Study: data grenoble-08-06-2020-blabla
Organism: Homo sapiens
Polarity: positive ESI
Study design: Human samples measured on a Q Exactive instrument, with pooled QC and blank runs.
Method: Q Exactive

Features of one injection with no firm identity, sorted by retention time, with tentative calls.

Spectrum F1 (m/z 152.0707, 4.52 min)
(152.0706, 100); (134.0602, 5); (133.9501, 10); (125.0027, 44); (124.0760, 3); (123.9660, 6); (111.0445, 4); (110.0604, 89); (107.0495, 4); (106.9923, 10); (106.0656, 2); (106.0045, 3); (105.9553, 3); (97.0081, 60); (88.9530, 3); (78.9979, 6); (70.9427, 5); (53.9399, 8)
[M+H]+ of C8H9NO2, probably Acetaminophen, CC(=O)Nc1ccc(O)cc1.

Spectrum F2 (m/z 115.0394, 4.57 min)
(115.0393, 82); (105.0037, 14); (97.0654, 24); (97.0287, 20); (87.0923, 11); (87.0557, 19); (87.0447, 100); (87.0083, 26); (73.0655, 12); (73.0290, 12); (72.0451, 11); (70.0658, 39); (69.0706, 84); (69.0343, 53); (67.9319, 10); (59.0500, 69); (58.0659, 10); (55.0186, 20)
Precursor loses CO to 87.0447, C2H4 to 87.0083, CH2O2 to 69.0343, C2H4O2 to 55.0186. Low-mass fragments fit 97.0287 C5H5O2+, 87.0447 C4H7O2+, 87.0083 C3H3O3+, 73.0290 C3H5O2+, 69.0343 C4H5O+.

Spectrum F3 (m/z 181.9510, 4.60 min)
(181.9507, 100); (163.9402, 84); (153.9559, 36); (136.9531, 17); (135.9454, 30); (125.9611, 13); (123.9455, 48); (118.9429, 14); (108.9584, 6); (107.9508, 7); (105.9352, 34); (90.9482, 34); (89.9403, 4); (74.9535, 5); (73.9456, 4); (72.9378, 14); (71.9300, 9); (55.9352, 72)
Likely inorganic or metal-containing ion. (p = 0.80)

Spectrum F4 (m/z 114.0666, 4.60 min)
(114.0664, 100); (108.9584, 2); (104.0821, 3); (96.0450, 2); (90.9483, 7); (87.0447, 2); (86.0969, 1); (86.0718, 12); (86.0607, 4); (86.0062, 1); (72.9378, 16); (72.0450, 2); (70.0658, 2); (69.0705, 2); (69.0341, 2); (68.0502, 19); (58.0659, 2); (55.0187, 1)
Tentative composition C4H8N3O+.

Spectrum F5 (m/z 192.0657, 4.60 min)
(192.0651, 14) [C10H10NO3+ (precursor)]; (181.9506, 5); (174.0550, 37) [C10H8NO2+]; (164.0704, 5) [C9H10NO2+]; (163.9404, 5); (150.0548, 23) [C8H8NO2+]; (146.0600, 100) [C9H8NO+]; (136.0758, 3); (132.0444, 16) [C8H6NO+]; (123.9453, 5); (118.0653, 4); (105.9352, 4); (104.0498, 15) [C7H6N+]; (99.0081, 15) [C4H3O3+]; (94.0656, 32) [C6H8N+]; (90.9482, 5); (72.9378, 3); (55.9352, 10)
C10H10NO3+; most likely C10H9NO3 as [M+H]+. No structure assigned. (p = 0.86)

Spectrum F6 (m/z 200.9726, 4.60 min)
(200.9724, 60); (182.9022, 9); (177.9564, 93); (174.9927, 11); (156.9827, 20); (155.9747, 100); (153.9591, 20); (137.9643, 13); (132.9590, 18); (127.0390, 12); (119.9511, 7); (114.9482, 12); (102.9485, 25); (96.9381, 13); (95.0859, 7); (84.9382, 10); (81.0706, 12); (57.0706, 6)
Likely inorganic or metal-containing ion. (p = 0.80)

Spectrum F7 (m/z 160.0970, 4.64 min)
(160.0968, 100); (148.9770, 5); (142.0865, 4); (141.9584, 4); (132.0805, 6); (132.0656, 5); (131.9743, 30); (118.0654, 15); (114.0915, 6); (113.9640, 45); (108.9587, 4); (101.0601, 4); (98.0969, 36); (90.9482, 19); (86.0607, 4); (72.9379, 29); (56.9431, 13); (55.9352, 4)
Tentative composition C7H14NO3+.

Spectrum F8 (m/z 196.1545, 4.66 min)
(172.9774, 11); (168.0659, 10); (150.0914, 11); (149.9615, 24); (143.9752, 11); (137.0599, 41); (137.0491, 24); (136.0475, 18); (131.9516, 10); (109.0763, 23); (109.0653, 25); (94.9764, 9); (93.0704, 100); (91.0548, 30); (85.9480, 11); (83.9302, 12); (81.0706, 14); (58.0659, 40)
Low-mass fragments fit 109.0763 C6H9N2+.

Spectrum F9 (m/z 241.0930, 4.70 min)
(241.0926, 12) [C9H13N4O4+ (precursor)]; (224.0667, 7) [C9H10N3O4+]; (182.0560, 4); (152.0456, 4); (151.9836, 3); (136.0505, 5) [C6H6N3O+]; (128.0456, 100) [C4H6N3O2+]; (127.0616, 23) [C4H7N4O+]; (110.0352, 44) [C4H4N3O+]; (97.0288, 9) [C5H5O2+]; (95.0861, 4) [C7H11+]; (93.0371, 58); (81.0704, 3); (75.0267, 15); (72.0816, 4) [C4H10N+]; (69.0705, 3); (67.0186, 16) [C4H3O+]; (57.0343, 22) [C3H5O+]
Ion formula C9H13N4O4+; adduct and structure open. (p = 1.00).
Structure candidates, most likely first: Acadesine, NC(=O)c1ncn(C2OC(CO)C(O)C2O)c1N as [M+H-H2O]+ 0.26; NC(=O)c1ncn(C2=CC(O)C(CO)O2)c1N as [M+H]+ (in silico) 0.05; NC(=O)c1ncn(C2OC(CO)=CC2O)c1N as [M+H]+ (in silico) 0.04; NC(=O)c1ncn(C2OC(CO)C3OC32)c1N as [M+H]+ (in silico) 0.04; C=C1OC(n2cnc(C(N)=O)c2N)C(O)C1O as [M+H]+ (in silico) 0.03; none of these 0.58

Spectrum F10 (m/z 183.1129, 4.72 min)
(183.1130, 15) [C9H15N2O2+ (precursor)]; (159.9691, 24); (148.9768, 5); (148.0757, 10) [C9H10NO+]; (141.9587, 14); (141.0197, 8); (131.9743, 30); (124.0759, 10) [C7H10NO+]; (120.0810, 38) [C8H10N+]; (116.0709, 69) [C5H10NO2+ from *CCCC(N)C(=O)O]; (113.9640, 55); (105.0339, 7) [C7H5O+]; (100.0761, 5) [C5H10NO+]; (90.9482, 13); (72.9378, 32); (70.0659, 100) [C4H8N+]; (68.0502, 14) [C4H6N+ from *n1cccc1]; (56.9431, 11)
[M+H]+ of C9H14N2O2, probably 2-amino-5-pyrrol-1-ylpentanoic acid, NC(CCCn1cccc1)C(=O)O. (p = 0.74).
Structure candidates for C9H14N2O2 [M+H]+, most likely first: 2-amino-5-pyrrol-1-ylpentanoic acid, NC(CCCn1cccc1)C(=O)O 0.74; none of these 0.26

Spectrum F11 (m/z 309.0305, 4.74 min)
(309.0307, 57) [C11H14KN2O4S+ (precursor)]; (177.0469, 100); (176.0429, 83); (137.0945, 6); (55.0185, 7) [C3H3O+]; (53.0537, 5)
[M+K]+ of C11H14N2O4S; best candidate, uncertain: 3-(Cystein-S-yl)paracetamol, CC(=O)Nc1ccc(O)c(SCC(N)C(=O)O)c1. Likely class: Carboxylic acids and derivatives. Another ion of the same compound would help confirm this. (p = 0.67)

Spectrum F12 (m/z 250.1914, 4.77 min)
(250.1912, 100) [C14H24N3O+ (precursor)]; (240.0545, 2); (233.1648, 28) [C14H21N2O+]; (226.9543, 2); (222.0436, 2); (205.1336, 21) [C12H17N2O+]; (203.9380, 2); (193.1336, 7) [C11H17N2O+ from *N1CCN(c2ccccc2OC)CC1]; (191.0708, 2); (190.1101, 13) [C11H14N2O+•]; (168.0656, 4); (162.0910, 4) [C10H12NO+]; (150.0913, 5) [C9H12NO+]; (137.0459, 8); (84.0813, 2) [C5H10N+]; (70.0659, 10) [C4H8N+]; (58.0659, 7) [C3H8N+]; (56.9655, 1)
[M+H]+ of C14H23N3O, probably 3-[4-(2-methoxyphenyl)piperazin-1-yl]propan-1-amine, COc1ccccc1N1CCN(CCCN)CC1. (p = 0.73).
Structure candidates for C14H23N3O [M+H]+, most likely first: 3-[4-(2-methoxyphenyl)piperazin-1-yl]propan-1-amine, COc1ccccc1N1CCN(CCCN)CC1 0.73; none of these 0.27

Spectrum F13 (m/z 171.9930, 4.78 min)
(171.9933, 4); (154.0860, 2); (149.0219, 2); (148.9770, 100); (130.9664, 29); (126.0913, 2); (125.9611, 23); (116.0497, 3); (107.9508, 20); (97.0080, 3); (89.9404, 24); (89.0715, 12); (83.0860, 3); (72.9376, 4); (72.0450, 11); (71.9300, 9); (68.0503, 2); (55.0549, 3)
Likely inorganic or metal-containing ion. (p = 0.80)

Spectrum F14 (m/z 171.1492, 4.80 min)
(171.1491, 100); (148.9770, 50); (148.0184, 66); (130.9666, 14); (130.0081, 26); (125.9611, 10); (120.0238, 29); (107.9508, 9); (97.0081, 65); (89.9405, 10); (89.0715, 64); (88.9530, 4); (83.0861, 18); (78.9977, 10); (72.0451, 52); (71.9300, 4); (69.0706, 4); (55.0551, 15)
C9H19N2O+; most likely C9H18N2O as [M+H]+. No structure assigned. Much of the strong signal is not assigned to this ion.

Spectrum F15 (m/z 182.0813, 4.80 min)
(182.0813, 48) [C9H12NO3+ (precursor)]; (164.0705, 1); (150.0549, 3); (140.0706, 14) [C7H10NO2+]; (109.0286, 1); (108.0448, 100) [C6H6NO+]; (80.0501, 3)
[M+H]+ of C9H11NO3; best candidate, uncertain: N-(4-hydroxy-3-methoxyphenyl)acetamide, COc1cc(NC(C)=O)ccc1O. (p = 0.53).
Structure candidates for C9H11NO3 [M+H]+, most likely first: N-(4-hydroxy-3-methoxyphenyl)acetamide, COc1cc(NC(C)=O)ccc1O 0.53; N-(3-hydroxy-4-methoxyphenyl)acetamide, COc1ccc(NC(C)=O)cc1O 0.09; none of these 0.38

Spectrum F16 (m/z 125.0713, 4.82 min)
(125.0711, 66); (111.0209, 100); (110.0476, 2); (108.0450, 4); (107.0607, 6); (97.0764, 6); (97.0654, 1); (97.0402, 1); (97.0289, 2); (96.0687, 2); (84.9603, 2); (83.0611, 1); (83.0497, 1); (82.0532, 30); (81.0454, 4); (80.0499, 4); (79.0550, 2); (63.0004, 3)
Ion formula C6H9N2O+; adduct and structure open.

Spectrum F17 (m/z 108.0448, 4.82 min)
(108.0448, 100) [C6H6NO+ (precursor)]; (96.0449, 4); (86.0071, 11); (85.0077, 5); (80.0501, 64) [C5H6N+]; (77.0021, 3); (53.0393, 5) [C4H5+]
Tentative composition C6H6NO+. May be an in-source fragment. (p = 0.84)

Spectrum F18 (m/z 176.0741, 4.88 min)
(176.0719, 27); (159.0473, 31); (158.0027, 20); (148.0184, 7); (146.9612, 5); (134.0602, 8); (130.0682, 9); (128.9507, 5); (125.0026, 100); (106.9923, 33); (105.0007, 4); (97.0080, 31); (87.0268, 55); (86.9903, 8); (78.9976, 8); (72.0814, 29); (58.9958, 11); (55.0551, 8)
Ion formula C7H14NO2S+; adduct and structure open. A better scan would help confirm this. Much of the strong signal is not assigned to this ion.

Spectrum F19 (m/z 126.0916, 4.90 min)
(126.0915, 100) [C7H12NO+ (precursor)]; (108.0447, 13); (102.9705, 1); (98.0968, 1); (98.0605, 45) [C5H8NO+]; (84.9603, 3); (80.0501, 4) [C5H6N+]; (71.0499, 1); (70.0658, 4) [C4H8N+]; (69.0342, 2) [C4H5O+]; (55.0186, 1); (53.0393, 1)
Tentative composition C7H12NO+. May be an in-source fragment. (p = 0.90)

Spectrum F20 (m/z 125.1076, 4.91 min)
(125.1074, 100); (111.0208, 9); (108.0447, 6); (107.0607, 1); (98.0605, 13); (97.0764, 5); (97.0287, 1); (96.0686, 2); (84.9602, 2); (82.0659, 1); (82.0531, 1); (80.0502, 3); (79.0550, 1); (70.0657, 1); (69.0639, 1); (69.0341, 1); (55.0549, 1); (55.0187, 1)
Ion formula C7H13N2+; adduct and structure open. May be an in-source fragment.

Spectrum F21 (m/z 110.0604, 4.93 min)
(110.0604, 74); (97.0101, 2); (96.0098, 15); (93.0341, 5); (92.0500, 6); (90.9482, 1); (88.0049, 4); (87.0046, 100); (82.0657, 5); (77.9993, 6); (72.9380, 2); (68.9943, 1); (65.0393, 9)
Ion formula C6H8NO+; adduct and structure open. May be an in-source fragment. Much of the strong signal is not assigned to this ion.

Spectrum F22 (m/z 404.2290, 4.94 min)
(404.2288, 100) [C20H30N5O4+ (precursor)]; (263.1626, 5); (249.1594, 18) [C12H19N5O+•]; (235.1436, 9) [C11H17N5O+•]; (221.1282, 19) [C10H15N5O+•]; (209.1277, 2); (206.1049, 17) [C9H12N5O+]; (196.1080, 22) [C9H14N3O2+]; (178.0861, 4) [C10H12NO2+]; (168.0765, 3) [C7H10N3O2+]; (166.0860, 2); (150.0550, 2) [C8H8NO2+]; (141.0658, 5) [C6H9N2O2+]; (139.0867, 4) [C7H11N2O+]; (98.0968, 3) [C6H12N+]; (84.0813, 6) [C5H10N+]; (82.0657, 5) [C5H8N+]; (70.0658, 23) [C4H8N+]
[M+H]+ of C20H29N5O4; best candidate, uncertain: COc1cc(O)ccc1N1CCN(CCCNc2cc(=O)n(C)c(=O)n2C)CC1. (p = 0.51).
Structure candidates for C20H29N5O4 [M+H]+, most likely first: COc1cc(O)ccc1N1CCN(CCCNc2cc(=O)n(C)c(=O)n2C)CC1 0.51; COc1ccc(N2CCN(CCCNc3cc(=O)n(C)c(=O)n3C)CC2)c(O)c1 (in silico) 0.03; none of these 0.46

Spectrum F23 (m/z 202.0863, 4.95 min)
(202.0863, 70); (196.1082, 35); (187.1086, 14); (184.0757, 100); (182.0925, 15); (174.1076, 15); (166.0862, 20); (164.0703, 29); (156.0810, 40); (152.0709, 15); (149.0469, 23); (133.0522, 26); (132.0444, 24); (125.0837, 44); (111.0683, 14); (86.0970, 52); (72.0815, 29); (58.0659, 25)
Precursor loses H2O to 184.0757, CH2O2 to 156.0810. Ranked ion formulas (unconfirmed): C12H12NO2+ 0.93. Top candidate: [M+H]+ of C12H11NO2. Assuming C12H12NO2+: main product ions: 184.0757 C12H10NO+, 164.0703 C9H10NO2+, 156.0810 C11H10N+, 152.0709 C8H10NO2+, 132.0444 C8H6NO+.

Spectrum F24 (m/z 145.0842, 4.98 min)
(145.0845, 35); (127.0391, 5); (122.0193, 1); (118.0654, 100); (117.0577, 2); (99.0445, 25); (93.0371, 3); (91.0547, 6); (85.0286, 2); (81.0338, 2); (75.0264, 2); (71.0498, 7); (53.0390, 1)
Low-mass fragments fit 99.0445 C5H7O2+, 71.0498 C4H7O+.

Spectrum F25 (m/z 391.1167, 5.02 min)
(391.1198, 1) [C15H23N2O8S+ (precursor)]; (374.0894, 6); (198.0583, 100) [C9H12NO2S+]; (156.0477, 33) [C7H10NOS+]; (151.0628, 2); (150.0552, 3); (141.0179, 1); (131.0341, 1); (109.0526, 7); (108.0447, 26) [C6H6NO+]; (85.0289, 2)
[M+NH4]+ of C15H19NO8S; a weak lead is CSc1cc(NC(C)=O)ccc1OC1OC(C(=O)O)C(O)C(O)C1O or something close to it. Likely class: Organooxygen compounds. (p = 0.68).
Structure candidates for C15H19NO8S [M+NH4]+, most likely first: CSc1cc(NC(C)=O)ccc1OC1OC(C(=O)O)C(O)C(O)C1O 0.68; CSc1cc(OC2OC(C(=O)O)C(O)C(O)C2O)ccc1NC(C)=O (in silico) 0.04; none of these 0.28
